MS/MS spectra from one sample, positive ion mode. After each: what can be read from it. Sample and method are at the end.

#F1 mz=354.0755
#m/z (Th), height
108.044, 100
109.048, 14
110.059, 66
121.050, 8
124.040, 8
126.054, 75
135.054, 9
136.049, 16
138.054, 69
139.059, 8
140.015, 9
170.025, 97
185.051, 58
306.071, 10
[M+H]+ of C15H13F2N3O3S, probably 4'-O-Demethyl pantoprazole sulfide, COc1c(CSc2nc3ccc(OC(F)F)cc3[nH]2)[nH]ccc1=O. Estimated probability 0.83. Eluted at 4.2 min.
Annotated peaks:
- 138.054 C7H8NO2+ from *Cc1[nH]ccc(=O)c1OC
- 136.049 C6H6N3O+
- 135.054 C7H7N2O+
- 110.059 C6H8NO+
Candidates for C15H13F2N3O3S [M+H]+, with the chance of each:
- 4'-O-Demethyl pantoprazole sulfide, COc1c(CSc2nc3ccc(OC(F)F)cc3[nH]2)[nH]ccc1=O 0.83
- none of these 0.17

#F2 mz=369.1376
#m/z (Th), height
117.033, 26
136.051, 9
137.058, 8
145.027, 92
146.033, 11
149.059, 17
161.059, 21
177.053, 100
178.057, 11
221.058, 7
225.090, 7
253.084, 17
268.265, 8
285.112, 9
[M+H]+ of C21H20O6, probably curcumin, COc1cc(C=CC(=O)CC(=O)C=Cc2ccc(O)c(OC)c2)ccc1O. Likely class: Diarylheptanoids. This scan alone may not settle the call. Estimated probability 0.81. Eluted at 6.0 min.
Annotated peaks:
- 285.112 C17H17O4+ (C4H4O2 lost)
- 253.084 C16H13O3+
- 225.090 C15H13O2+
- 221.058 C15H9O2+
- 177.053 C10H9O3+ feruloyl acylium
- 161.059 C10H9O2+
- 149.059 C9H9O2+ from *C=Cc1ccc(O)c(OC)c1
- 145.027 C9H5O2+
- 137.058 C8H9O2+
- 117.033 C8H5O+
Candidates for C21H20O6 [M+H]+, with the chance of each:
- curcumin, COc1cc(C=CC(=O)CC(=O)C=Cc2ccc(O)c(OC)c2)ccc1O 0.81
- none of these 0.19

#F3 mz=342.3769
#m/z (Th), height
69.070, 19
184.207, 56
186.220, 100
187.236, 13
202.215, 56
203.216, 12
C22H48NO+; most likely C22H48NO as [M]+. No structure assigned. This scan alone may not settle the call. Estimated probability 0.84. Eluted at 6.1 min.
Annotated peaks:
- 202.215 C12H28NO+
- 186.220 C12H28N+
- 184.207 C12H26N+
- 69.070 C5H9+
Candidates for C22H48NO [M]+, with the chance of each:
- CCCCCCCCCC[N+](C)(C)CCCCCCCCCCO (in silico) 0.18
- none of these 0.82

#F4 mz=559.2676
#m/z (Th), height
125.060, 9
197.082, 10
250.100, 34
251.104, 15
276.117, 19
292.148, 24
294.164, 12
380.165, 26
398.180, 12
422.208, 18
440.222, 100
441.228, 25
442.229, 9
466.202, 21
C33H36FN2O5+; most likely C33H35FN2O5 as [M+H]+. No structure assigned. Estimated probability 0.81. Eluted at 6.2 min.
Annotated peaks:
- 294.164 C20H21FN+
- 292.148 C20H19FN+
- 276.117 C19H15FN+

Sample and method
Source: Homo sapiens
Instrument: maXis
Preparation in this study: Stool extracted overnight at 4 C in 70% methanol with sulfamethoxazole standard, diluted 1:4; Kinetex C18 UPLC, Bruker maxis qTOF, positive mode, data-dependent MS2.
Clinical group: ulcerative colitis
Material: feces
Dataset: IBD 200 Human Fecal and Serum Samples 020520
Tags: human, fecal, IBD
